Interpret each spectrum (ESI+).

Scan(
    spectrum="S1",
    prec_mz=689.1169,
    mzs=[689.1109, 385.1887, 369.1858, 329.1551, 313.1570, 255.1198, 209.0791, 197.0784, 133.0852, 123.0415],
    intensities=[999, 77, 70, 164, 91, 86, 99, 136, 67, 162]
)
No confident match or formula. RT 8.7 min.

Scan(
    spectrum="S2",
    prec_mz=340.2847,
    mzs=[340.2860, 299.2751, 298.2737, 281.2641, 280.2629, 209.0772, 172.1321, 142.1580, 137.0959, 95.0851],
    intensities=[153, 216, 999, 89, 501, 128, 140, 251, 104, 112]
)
Likely formula C20H37NO3 ([M+H]+, ion C20H38NO3+). Likely class: Fatty Acyls. RT 7.4 min.
Peaks:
95.0851: C7H11+
137.0959: C9H13O+
280.2629: C18H34NO+ (loss of C2H4O2)
298.2737: C18H36NO2+ (loss of C2H2O)
340.2860: precursor

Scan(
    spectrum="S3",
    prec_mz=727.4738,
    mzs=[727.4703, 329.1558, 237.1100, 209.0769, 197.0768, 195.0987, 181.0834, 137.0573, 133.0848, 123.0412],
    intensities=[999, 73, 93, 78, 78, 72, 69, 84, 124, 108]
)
No annotation. RT 9.1 min.

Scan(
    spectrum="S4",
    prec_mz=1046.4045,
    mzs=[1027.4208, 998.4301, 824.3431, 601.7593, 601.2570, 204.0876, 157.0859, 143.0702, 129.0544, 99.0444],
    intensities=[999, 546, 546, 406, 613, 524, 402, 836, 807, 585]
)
Fragments with one fitting formula: 99.0444 C5H7O2+. RT 2.5 min.

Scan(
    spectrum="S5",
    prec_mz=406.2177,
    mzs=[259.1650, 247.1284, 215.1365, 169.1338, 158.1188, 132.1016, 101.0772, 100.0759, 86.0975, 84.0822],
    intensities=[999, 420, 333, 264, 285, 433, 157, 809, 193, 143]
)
Likely formula C17H31N3O8 ([M+H]+, ion C17H32N3O8+). A better scan would help confirm this. RT 2.6 min.
Peaks:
100.0759: C5H10NO+
132.1016: C6H14NO2+
169.1338: C9H17N2O+
247.1284: C10H19N2O5+
259.1650: C12H23N2O4+

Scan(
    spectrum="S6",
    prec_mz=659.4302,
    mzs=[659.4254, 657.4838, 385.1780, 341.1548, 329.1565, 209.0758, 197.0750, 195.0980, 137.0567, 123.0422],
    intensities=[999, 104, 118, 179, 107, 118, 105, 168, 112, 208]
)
Unassigned. RT 8.8 min.

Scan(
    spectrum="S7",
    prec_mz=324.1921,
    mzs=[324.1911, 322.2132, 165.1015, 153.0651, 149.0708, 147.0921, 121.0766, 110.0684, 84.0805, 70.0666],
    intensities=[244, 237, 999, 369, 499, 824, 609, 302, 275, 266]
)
Likely formula C16H25N3O4 ([M+H]+, ion C16H26N3O4+). Likely class: Carboxylic acids and derivatives. A better scan would help confirm this. RT 2.9 min.
Peaks:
84.0805: C5H10N+
121.0766: C7H9N2+
147.0921: C9H11N2+
149.0708: C8H9N2O+
153.0651: C7H9N2O2+
165.1015: C9H13N2O+
324.1911: precursor

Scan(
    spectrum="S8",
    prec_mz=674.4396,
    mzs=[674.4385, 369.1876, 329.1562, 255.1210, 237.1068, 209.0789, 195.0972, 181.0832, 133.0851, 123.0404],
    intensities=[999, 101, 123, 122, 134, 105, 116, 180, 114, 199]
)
Unknown. RT 8.8 min.

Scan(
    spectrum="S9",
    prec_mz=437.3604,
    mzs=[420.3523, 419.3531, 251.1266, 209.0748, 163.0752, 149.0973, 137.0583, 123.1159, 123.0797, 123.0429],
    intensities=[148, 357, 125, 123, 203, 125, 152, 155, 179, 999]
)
Fragments with one fitting formula: 123.1159 C9H15+. RT 7.5 min.

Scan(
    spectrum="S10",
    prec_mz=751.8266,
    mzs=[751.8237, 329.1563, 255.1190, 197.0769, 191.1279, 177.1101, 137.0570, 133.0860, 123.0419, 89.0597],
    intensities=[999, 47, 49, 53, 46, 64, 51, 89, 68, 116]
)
Fragments with one fitting formula: 133.0860 C6H13O3+, 89.0597 C4H9O2+. RT 9.4 min.

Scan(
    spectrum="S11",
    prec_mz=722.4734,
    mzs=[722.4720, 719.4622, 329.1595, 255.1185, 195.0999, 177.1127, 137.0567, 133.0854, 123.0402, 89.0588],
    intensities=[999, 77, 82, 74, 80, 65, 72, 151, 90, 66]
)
Fragments with one fitting formula: 89.0588 C4H9O2+. RT 9.5 min.

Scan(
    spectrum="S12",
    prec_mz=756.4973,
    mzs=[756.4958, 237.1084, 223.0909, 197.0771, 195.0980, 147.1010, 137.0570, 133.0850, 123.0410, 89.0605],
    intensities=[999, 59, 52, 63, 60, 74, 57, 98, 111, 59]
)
Fragments with one fitting formula: 89.0605 C4H9O2+. RT 9.6 min.

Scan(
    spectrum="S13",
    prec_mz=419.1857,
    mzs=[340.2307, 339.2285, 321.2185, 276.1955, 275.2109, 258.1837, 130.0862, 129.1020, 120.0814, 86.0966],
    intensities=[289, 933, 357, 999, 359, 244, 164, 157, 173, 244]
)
Losses from the precursor: SO3 to 339.2285. Fragments with one fitting formula: 120.0814 C8H10N+, 86.0966 C5H12N+. RT 3.0 min.

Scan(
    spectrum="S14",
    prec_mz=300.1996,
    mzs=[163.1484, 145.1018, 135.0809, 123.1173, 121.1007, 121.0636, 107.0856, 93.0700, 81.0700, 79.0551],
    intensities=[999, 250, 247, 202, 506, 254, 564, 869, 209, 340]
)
Ion formula probably C16H30NO2S+. RT 5.2 min.
Peaks:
79.0551: C6H7+
81.0700: C6H9+
93.0700: C7H9+
107.0856: C8H11+
121.1007: C9H13+
123.1173: C9H15+
135.0809: C9H11O+
145.1018: C11H13+
163.1484: C12H19+

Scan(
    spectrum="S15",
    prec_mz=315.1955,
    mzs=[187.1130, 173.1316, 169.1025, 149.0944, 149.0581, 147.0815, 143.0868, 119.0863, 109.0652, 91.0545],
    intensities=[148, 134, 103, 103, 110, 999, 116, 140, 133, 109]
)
Likely formula C20H26O3 ([M+H]+, ion C20H27O3+). RT 5.3 min.
Peaks:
91.0545: C7H7+
109.0652: C7H9O+
119.0863: C9H11+
147.0815: C10H11O+
173.1316: C13H17+

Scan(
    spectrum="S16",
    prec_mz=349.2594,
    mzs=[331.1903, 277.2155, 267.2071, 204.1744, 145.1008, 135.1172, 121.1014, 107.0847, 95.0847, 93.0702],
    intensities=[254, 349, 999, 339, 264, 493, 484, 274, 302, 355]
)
Likely formula C18H36O6 ([M+H]+, ion C18H37O6+). A better scan would help confirm this. RT 4.0 min.
Peaks:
93.0702: C7H9+
95.0847: C7H11+
107.0847: C8H11+
121.1014: C9H13+
135.1172: C10H15+
145.1008: C11H13+
277.2155: C18H29O2+ (loss of H8O4)

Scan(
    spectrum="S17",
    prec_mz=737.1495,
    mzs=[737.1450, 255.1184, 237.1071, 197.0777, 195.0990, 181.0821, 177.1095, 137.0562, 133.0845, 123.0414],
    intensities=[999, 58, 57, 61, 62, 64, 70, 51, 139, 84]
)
Unknown. RT 9.4 min.

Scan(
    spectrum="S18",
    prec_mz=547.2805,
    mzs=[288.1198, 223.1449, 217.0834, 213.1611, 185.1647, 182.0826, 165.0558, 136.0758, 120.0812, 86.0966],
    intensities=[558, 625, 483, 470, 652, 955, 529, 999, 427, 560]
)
Fragments with one fitting formula: 120.0812 C8H10N+, 86.0966 C5H12N+. RT 3.5 min.

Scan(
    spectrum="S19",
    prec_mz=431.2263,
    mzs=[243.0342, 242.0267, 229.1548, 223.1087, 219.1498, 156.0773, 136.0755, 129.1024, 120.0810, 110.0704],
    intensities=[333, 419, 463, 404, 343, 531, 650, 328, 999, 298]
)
Fragments with one fitting formula: 129.1024 C6H13N2O+, 120.0810 C8H10N+, 110.0704 C5H8N3+. RT 2.7 min.

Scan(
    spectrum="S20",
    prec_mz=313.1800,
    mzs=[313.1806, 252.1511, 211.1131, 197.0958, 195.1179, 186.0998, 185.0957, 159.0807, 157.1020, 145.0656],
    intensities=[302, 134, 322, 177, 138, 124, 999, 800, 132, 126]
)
Likely formula C20H24O3 ([M+H]+, ion C20H25O3+). Likely class: Prenol lipids. RT 5.0 min.
Ranked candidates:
C=C(C)c1ccc2c(c1)C(=O)CC1C(C)(C(=O)O)CCCC21C as [M+H]+ (in silico) 0.09
15-Hydroxy-7-oxodehydroabietic acid, CC(C)(O)c1ccc2c(c1)C(=O)CC1C(C)(C(=O)O)CCCC21C as [M+H-H2O]+ 0.08
not listed 0.83
Peaks:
145.0656: C10H9O+
157.1020: C12H13+
159.0807: C11H11O+
185.0957: C13H13O+
195.1179: C15H15+
197.0958: C14H13O+
252.1511: C18H20O+•
313.1806: precursor

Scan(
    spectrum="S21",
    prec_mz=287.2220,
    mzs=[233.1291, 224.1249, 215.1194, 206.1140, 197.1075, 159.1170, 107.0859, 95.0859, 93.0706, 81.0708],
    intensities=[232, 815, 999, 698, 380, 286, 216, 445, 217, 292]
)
Fragments with one fitting formula: 95.0859 C7H11+. RT 5.1 min.

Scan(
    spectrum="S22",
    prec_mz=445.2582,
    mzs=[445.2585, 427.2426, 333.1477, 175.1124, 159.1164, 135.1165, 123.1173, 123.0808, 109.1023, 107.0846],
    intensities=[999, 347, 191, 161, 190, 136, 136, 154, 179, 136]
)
Likely formula C24H38O6 ([M+Na]+, ion C24H38NaO6+). This ion alone may not settle the call. RT 5.3 min.
Peaks:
107.0846: C8H11+
123.0808: C8H11O+
123.1173: C9H15+
135.1165: C10H15+
159.1164: C12H15+
175.1124: C12H15O+
445.2585: precursor

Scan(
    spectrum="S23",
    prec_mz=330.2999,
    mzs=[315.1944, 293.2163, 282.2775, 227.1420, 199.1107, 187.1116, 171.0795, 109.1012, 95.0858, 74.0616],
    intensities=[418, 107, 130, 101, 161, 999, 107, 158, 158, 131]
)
Ion formula probably C19H40NO3+. This ion alone may not settle the call. Much of the strong signal is not assigned to this ion. RT 6.3 min.

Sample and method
Sample origin: Mus musculus
MS platform: maXis
Preparation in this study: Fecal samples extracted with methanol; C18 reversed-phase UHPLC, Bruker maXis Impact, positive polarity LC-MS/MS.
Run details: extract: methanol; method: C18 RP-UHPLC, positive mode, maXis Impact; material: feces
Title: SEED Mouse Fecal
Accession: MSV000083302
